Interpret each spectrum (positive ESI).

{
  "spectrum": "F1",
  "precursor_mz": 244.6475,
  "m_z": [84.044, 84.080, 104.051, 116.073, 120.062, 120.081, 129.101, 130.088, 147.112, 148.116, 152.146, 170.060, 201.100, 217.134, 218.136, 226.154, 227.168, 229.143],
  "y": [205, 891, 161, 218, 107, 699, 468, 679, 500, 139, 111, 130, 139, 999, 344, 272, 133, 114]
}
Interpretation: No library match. No formula scored well. Observed at 0.7 min.

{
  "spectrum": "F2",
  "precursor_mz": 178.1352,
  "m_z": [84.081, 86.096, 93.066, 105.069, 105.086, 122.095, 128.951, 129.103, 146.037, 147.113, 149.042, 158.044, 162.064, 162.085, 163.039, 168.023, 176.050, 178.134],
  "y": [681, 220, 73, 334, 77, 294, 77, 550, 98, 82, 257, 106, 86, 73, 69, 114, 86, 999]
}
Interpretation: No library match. No formula scored well. Small ions: 105.069 C8H9+, 86.096 C5H12N+, 84.081 C5H10N+. Possible markers: 86.096 (leucine or isoleucine immonium), 84.081 (lysine or pipecolate immonium). Observed at 1.1 min.

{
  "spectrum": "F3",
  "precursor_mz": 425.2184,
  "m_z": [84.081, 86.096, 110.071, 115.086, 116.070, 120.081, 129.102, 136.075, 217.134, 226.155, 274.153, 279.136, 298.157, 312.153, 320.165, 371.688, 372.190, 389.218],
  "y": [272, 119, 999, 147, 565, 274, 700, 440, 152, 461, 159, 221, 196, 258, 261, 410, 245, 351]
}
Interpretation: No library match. Ranked ion formulas (unconfirmed): C23H29N4O4+ (score 0.17, explains 89%). Small ions: 116.070 C5H10NO2+, 115.086 C5H11N2O+, 86.096 C5H12N+, 84.081 C5H10N+. Possible markers: 84.081 (lysine or pipecolate immonium). Observed at 2.4 min.

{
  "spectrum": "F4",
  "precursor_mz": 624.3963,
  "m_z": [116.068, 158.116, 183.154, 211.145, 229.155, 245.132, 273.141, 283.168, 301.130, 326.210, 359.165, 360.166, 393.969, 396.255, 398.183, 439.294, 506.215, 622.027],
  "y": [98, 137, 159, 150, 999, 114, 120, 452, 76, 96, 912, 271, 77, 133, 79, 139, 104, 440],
  "label": ["", "C8H16NO2+", "", "C11H19N2O2+", "C11H21N2O3+", "C19H17+", "C7H21N4O7+", "C19H23O2+", "", "C21H28NO2+", "", "", "", "C18H38NO8+", "C19H28NO8+", "C24H41NO6+•", "", ""]
}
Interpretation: Best ion formula, uncertain: C31H54N5O8+. Observed at 3.2 min.

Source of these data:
Organism listed for the study: Homo sapiens
MS platform: maXis
This injection: extract: SPE, 100% methanol elution; setting: anaerobic; medium: brain heart infusion broth; strain: Enterococcus faecium ERV99; material: culture supernatant; method: C18 reverse phase, positive ESI, maXis Impact HD
Study: HMP cultures full set
Tags: bacteria, cultures, gut
MassIVE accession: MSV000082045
